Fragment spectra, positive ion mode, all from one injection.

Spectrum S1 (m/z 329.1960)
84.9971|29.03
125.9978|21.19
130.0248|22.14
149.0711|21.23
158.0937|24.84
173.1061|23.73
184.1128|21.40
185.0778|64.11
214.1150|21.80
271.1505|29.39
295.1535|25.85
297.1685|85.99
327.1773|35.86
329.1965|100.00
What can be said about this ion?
Tentative composition C17H29O6+. This scan alone may not settle the call. Much of the strong signal is not assigned to this ion. tR 2.7 min.

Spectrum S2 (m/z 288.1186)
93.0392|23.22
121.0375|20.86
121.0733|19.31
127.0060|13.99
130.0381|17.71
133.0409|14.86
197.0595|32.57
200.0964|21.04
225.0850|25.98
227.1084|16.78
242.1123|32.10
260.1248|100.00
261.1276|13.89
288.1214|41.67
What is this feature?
Losses from the precursor: CH2O2 to 242.1123. tR 2.9 min.

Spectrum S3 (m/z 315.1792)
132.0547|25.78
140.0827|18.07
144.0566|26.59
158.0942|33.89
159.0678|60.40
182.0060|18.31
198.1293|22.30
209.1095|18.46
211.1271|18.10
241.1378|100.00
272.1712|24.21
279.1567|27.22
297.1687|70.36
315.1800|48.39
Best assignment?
Losses from the precursor: H2O to 297.1687, 2 H2O to 279.1567. tR 2.9 min.

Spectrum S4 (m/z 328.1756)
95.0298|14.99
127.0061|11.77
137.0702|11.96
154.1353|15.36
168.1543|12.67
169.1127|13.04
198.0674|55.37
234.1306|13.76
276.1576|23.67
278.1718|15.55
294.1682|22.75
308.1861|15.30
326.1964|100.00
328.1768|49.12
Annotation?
Unknown. tR 3.0 min.

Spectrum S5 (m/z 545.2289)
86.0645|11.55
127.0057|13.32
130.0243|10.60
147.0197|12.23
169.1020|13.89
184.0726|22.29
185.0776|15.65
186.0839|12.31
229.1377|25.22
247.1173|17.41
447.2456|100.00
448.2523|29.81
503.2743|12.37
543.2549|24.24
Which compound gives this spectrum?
By mass alone: 169.1020 C13H13+. tR 3.0 min.

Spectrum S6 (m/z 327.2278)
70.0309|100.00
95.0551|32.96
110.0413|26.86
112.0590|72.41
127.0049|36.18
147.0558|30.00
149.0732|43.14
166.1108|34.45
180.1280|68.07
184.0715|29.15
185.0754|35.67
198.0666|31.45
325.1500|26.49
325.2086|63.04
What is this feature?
Unknown. tR 3.0 min.

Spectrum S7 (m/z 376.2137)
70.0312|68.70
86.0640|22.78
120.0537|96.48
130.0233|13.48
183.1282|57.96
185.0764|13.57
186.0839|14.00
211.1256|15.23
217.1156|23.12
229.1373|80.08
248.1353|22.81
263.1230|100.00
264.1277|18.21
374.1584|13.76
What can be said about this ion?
No confident match or formula. tR 3.0 min.

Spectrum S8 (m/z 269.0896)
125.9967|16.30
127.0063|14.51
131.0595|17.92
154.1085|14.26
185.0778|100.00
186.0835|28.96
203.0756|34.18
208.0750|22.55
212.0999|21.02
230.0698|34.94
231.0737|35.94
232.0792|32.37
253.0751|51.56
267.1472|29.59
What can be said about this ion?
By mass alone: 154.1085 C6H12N5+, 131.0595 C8H7N2+. tR 3.0 min.

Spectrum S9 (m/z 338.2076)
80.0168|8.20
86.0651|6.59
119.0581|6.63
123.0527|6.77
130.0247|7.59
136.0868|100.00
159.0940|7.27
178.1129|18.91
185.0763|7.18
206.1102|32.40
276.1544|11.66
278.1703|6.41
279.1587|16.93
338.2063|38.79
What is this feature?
By mass alone: 136.0868 C7H10N3+. tR 3.1 min.

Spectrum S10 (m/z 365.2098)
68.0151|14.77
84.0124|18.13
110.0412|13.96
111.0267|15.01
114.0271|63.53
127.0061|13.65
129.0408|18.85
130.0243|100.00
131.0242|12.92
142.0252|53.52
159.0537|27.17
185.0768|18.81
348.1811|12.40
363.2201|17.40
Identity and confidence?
Losses from the precursor: NH3 to 348.1811. tR 3.1 min.

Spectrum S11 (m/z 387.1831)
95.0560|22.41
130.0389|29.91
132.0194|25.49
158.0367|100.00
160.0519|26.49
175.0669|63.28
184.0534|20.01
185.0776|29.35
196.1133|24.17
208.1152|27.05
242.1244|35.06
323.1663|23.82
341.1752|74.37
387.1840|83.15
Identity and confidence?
Losses from the precursor: CH2O2 + H2O to 323.1663. tR 3.1 min.

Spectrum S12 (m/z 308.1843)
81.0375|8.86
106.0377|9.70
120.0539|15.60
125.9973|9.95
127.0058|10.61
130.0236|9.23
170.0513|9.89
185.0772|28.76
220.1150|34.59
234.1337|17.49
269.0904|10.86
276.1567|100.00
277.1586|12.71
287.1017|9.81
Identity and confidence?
Losses from the precursor: CH4O to 276.1567. tR 3.2 min.

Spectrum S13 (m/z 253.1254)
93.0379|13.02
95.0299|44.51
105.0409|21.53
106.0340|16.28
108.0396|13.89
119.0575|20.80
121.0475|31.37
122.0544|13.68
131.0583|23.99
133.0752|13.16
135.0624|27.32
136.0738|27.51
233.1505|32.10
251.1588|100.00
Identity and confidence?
Unknown. tR 3.2 min.

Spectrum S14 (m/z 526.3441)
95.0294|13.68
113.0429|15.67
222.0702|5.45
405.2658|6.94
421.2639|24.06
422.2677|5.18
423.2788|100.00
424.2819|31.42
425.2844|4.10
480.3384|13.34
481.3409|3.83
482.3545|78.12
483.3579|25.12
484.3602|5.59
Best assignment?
Losses from the precursor: CO2 to 482.3545, CH2O2 to 480.3384. tR 3.3 min.

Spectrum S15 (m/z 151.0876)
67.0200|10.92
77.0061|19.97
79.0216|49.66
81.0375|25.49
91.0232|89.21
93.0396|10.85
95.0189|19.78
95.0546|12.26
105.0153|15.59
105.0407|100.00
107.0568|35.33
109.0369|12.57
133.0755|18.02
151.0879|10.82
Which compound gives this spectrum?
Tentative composition C8H11N2O+. Possibly formed in the source. Much of the strong signal is not assigned to this ion. tR 3.3 min.

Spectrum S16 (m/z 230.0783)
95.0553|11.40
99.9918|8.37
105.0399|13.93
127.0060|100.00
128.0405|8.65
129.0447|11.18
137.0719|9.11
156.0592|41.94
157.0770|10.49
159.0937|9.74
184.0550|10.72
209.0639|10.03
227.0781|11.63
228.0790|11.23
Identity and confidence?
No confident match or formula. tR 3.4 min.

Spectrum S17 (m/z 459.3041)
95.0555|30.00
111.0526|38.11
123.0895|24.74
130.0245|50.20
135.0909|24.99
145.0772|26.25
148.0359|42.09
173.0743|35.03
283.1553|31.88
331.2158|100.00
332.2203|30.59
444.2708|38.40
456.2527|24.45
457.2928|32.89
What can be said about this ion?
By mass alone: 135.0909 C8H11N2+. tR 3.5 min.

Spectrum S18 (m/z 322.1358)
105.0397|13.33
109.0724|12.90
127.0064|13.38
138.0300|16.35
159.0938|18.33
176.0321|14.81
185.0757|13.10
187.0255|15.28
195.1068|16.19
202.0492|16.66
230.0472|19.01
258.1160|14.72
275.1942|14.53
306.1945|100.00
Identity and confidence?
Unknown. tR 3.6 min.

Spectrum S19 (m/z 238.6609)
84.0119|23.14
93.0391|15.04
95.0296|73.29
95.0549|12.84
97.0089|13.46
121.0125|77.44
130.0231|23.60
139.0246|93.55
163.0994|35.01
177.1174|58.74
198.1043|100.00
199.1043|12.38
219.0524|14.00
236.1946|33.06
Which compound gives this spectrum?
No confident match or formula. tR 3.7 min.

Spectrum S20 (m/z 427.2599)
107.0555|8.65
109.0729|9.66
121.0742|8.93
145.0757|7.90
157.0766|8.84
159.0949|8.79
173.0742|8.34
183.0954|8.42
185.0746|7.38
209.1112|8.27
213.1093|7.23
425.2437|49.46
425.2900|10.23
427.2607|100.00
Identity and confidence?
Tentative composition C25H35N2O4+. tR 3.7 min.

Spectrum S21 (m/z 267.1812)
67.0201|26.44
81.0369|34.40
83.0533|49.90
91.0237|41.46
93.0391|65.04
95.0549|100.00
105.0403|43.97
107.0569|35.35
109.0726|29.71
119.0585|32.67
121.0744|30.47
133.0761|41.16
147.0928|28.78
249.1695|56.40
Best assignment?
Losses from the precursor: H2O to 249.1695. By mass alone: 133.0761 C8H9N2+. tR 3.7 min.

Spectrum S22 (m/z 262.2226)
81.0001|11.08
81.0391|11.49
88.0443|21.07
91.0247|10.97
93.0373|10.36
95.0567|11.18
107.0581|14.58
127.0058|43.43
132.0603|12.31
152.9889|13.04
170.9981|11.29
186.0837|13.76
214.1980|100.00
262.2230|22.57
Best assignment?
No annotation. tR 3.8 min.

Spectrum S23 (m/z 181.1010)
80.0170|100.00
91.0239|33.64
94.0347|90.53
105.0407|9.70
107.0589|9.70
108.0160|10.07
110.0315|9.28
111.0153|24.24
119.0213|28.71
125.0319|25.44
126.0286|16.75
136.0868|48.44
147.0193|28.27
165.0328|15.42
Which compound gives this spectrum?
Unknown. tR 4.0 min.

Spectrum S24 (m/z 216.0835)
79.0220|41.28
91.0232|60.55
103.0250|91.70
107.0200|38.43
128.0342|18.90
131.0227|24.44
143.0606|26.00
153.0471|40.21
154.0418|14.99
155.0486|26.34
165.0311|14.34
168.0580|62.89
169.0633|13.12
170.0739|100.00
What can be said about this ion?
Not annotated. tR 4.0 min.

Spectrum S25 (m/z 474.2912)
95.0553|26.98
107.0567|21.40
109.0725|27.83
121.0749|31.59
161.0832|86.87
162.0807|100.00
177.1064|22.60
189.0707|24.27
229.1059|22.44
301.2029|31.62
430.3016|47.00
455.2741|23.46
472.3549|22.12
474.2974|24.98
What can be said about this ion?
Losses from the precursor: CO2 to 430.3016. tR 4.0 min.

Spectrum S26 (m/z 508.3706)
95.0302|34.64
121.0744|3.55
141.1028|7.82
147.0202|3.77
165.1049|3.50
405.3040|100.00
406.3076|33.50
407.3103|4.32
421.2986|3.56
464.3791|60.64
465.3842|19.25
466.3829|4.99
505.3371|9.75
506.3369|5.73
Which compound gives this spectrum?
Losses from the precursor: CO2 to 464.3791. By mass alone: 141.1028 C7H13N2O+. tR 4.0 min.

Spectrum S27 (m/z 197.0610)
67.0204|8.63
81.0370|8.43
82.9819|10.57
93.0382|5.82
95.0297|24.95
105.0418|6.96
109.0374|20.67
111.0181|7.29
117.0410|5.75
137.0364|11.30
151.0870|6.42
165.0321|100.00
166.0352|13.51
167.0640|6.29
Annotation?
By mass alone: 151.0870 C8H11N2O+. tR 4.0 min.

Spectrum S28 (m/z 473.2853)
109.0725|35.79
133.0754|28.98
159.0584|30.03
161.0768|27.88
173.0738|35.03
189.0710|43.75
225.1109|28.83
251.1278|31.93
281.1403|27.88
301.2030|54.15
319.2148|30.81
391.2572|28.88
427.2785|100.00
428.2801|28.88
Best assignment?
Losses from the precursor: CH2O2 to 427.2785. By mass alone: 133.0754 C8H9N2+. tR 4.1 min.

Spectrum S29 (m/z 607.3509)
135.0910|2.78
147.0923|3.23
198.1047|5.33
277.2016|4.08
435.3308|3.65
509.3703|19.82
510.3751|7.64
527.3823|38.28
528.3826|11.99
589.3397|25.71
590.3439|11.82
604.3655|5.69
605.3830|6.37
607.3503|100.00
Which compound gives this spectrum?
Losses from the precursor: H2O to 589.3397, HPO3 to 527.3823. By mass alone: 135.0910 C8H11N2+. tR 4.2 min.

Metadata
Sample origin: Stereopsis humphreyi
Instrument: impact HD
Study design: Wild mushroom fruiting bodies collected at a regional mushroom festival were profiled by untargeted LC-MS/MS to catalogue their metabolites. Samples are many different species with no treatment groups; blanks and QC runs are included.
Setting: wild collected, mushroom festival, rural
Material: mushroom fruiting body tissue
Extract: methanol
Title: Mount Pisgah Mushrooms 2019 Samples
